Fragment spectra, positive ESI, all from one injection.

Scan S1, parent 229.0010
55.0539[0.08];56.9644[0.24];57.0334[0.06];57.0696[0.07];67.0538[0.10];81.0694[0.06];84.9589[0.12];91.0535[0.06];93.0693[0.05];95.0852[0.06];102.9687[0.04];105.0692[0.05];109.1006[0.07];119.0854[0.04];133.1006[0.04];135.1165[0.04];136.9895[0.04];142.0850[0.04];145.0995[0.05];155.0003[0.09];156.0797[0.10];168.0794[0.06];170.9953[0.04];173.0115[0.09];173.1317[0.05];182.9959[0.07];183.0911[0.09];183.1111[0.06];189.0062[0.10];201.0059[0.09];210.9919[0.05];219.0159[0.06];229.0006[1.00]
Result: Neutral losses: CO to 201.0059, CH2O2 to 182.9959, C2H2O3 to 155.0003. Fragments with one fitting formula: 57.0334 C3H5O+. No confident formula. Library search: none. Observed at 4.8 min.

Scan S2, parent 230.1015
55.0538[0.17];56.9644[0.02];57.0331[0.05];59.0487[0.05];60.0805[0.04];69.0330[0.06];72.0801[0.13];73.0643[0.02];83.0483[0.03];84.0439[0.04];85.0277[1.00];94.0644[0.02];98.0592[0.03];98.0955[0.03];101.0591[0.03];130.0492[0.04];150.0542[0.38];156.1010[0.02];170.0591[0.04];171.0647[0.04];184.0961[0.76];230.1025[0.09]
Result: Neutral losses: CH2O2 to 184.0961. Tentatively CC(C)C(NC(=O)C1=COCCO1)C(=O)O (C10H15NO5, [M+H]+). Likely class: Carboxylic acids and derivatives. Observed at 4.9 min.
Possible structures for C10H15NO5 [M+H]+ (probability): CC(C)C(NC(=O)C1=COCCO1)C(=O)O 0.53 | CC(C)C(NC(=O)C1CCC(=O)O1)C(=O)O (in silico) 0.03 | not listed 0.44

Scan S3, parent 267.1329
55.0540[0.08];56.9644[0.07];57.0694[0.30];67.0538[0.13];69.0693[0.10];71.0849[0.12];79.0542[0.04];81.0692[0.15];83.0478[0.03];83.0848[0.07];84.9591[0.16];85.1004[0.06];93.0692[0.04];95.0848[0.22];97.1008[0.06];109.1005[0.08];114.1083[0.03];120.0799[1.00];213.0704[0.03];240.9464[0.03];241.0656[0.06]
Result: Best ion formula, uncertain: C13H19N2O4+. Observed at 4.8 min.

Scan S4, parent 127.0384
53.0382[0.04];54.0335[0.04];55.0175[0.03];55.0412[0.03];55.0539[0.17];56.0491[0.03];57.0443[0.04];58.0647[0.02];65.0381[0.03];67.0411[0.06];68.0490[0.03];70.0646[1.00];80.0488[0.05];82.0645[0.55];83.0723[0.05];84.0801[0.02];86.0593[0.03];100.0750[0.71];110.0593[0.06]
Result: Fragments with one fitting formula: 55.0539 C4H7+. No confident formula. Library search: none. Observed at 4.8 min.

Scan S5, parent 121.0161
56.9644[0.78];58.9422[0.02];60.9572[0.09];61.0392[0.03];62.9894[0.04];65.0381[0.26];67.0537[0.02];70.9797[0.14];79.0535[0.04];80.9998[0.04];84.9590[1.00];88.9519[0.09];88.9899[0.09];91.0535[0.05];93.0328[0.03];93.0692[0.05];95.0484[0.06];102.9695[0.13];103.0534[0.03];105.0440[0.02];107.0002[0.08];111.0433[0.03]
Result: Probably not a sample metabolite as such: calcium adduct ion, CaC2H9O3+. Observed at 4.8 min.

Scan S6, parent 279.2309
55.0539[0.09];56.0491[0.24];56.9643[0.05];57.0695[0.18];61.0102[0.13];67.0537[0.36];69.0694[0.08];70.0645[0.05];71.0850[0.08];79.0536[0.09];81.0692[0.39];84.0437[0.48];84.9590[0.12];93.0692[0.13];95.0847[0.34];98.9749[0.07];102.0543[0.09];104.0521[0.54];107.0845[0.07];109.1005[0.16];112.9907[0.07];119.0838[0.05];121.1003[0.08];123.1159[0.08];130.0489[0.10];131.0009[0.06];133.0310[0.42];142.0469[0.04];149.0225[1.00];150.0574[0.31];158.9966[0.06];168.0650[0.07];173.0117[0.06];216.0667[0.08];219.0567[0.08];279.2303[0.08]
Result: The ion is C18H31O2+. This scan alone may not settle the call. Some main peaks are unassigned, so the spectrum may be mixed. Observed at 4.8 min.

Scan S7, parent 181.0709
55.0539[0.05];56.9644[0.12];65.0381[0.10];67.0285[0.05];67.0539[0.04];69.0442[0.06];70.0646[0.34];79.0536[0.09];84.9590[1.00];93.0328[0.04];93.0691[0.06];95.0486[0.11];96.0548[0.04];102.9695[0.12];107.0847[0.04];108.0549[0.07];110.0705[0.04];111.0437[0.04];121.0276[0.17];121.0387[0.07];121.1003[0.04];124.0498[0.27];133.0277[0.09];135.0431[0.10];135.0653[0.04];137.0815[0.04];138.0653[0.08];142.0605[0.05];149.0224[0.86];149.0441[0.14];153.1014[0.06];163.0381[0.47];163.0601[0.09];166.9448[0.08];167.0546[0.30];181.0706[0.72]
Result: Neutral losses: CH4O to 149.0441. Best ion formula, uncertain: C7H9N4O2+. This scan alone may not settle the call. Observed at 4.8 min.

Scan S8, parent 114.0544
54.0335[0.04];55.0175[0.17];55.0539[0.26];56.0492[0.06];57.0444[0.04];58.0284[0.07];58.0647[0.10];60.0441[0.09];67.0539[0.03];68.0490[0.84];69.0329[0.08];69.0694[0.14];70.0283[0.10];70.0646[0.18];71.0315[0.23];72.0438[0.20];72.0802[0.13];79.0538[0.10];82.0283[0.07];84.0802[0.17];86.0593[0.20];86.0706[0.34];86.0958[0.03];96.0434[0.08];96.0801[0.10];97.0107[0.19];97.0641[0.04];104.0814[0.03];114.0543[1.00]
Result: Neutral losses: CO to 86.0593, C2H2O to 72.0438, CO2 to 70.0646, CH2O2 to 68.0490. Ion C5H8NO2+, likely [M+H]+ of C5H7NO2; structure open. Observed at 4.8 min.

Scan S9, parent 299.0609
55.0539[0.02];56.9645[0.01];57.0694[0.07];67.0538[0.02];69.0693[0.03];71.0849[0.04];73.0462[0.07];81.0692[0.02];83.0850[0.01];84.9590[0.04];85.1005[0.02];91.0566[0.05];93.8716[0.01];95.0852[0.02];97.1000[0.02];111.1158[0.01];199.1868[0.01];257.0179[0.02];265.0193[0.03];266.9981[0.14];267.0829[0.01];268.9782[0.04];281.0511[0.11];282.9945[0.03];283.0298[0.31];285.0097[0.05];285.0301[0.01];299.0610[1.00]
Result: Fragments with one fitting formula: 95.0852 C7H11+, 81.0692 C6H9+, 71.0849 C5H11+, 69.0693 C5H9+, 57.0694 C4H9+. No confident formula. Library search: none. Observed at 4.8 min.

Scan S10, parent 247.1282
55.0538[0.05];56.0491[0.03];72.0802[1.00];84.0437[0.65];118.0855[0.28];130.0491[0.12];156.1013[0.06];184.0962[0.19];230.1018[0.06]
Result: Neutral losses: C5H7NO3 to 118.0855. [M+H]+ of C10H18N2O5, probably gamma-glutamylvaline, CC(C)C(NC(=O)CCC(N)C(=O)O)C(=O)O. Likely class: Carboxylic acids and derivatives. Observed at 4.8 min.
Possible structures for C10H18N2O5 [M+H]+ (probability): gamma-glutamylvaline, CC(C)C(NC(=O)CCC(N)C(=O)O)C(=O)O 0.71 | 2-amino-5-[[(1S)-1-carboxybutyl]amino]-5-oxopentanoic acid, CCCC(NC(=O)CCC(N)C(=O)O)C(=O)O 0.04 | not listed 0.25

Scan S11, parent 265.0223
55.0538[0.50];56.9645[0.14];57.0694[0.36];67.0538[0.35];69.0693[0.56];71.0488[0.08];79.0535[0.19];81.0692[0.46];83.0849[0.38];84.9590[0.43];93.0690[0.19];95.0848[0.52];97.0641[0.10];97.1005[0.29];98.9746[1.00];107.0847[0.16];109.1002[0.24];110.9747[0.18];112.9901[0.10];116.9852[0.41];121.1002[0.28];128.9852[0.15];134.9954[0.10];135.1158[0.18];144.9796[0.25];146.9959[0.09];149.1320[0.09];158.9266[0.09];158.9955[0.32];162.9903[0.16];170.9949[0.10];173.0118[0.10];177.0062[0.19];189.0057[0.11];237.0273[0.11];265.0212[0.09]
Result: Probably not a sample metabolite as such: calcium adduct ion, CaC7H13O8+. This scan alone may not settle the call. Observed at 4.8 min.

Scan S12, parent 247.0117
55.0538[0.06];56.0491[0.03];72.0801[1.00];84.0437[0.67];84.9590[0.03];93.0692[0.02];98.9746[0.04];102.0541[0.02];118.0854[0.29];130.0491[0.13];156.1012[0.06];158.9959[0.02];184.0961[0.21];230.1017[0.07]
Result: Fragments with one fitting formula: 130.0491 C5H8NO3+, 84.0437 C4H6NO+, 55.0538 C4H7+. Commonly read as 84.0437 (glutamate or glutamine fragment), though other structures fit. No confident formula. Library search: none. Observed at 4.9 min.

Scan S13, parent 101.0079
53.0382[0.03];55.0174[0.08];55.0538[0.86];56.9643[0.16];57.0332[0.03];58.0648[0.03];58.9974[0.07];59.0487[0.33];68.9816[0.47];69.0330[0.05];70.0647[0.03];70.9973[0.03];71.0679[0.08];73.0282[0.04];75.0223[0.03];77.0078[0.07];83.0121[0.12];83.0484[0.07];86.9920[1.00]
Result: Probably not a sample metabolite as such: magnesium adduct ion, MgC2H5O3+. This scan alone may not settle the call. Observed at 4.8 min.

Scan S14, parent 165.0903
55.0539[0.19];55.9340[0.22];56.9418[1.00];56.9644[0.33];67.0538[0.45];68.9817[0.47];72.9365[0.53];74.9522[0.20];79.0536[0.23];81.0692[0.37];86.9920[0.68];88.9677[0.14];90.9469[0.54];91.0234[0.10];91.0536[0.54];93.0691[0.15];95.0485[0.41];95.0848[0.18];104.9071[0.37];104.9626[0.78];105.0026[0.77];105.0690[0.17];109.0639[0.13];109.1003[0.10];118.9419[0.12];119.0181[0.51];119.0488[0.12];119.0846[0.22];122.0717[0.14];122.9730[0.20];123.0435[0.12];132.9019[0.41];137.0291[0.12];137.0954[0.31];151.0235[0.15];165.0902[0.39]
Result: Neutral losses: CO to 137.0954, CH2O2 to 119.0846, C2H6O to 119.0488, C2H4O2 to 105.0690. Best ion formula, uncertain: C10H13O2+. This scan alone may not settle the call. Some main peaks are unassigned, so the spectrum may be mixed. Observed at 4.8 min.

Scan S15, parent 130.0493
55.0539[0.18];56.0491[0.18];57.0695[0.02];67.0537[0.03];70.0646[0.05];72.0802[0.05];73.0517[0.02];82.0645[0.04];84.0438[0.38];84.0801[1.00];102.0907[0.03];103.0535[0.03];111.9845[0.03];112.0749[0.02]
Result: Neutral losses: CH2O2 to 84.0438, C2H2O3 to 56.0491. Ion C5H8NO3+, likely [M+H]+ of C5H7NO3; structure open. Some main peaks are unassigned, so the spectrum may be mixed. Observed at 4.8 min.

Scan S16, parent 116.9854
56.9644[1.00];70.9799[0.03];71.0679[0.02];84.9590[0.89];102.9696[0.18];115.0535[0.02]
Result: Reads as inorganic or metal-containing ion. Observed at 4.8 min.

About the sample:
Organism: Homo sapiens
Instrument: Orbitrap Fusion Lumos
Extract: cold ethanol protein precipitation
Material: plasma (NIST RM 8231 suite)
Method: C18 HSS T3, positive mode
Group: suite 1 material C
Dataset: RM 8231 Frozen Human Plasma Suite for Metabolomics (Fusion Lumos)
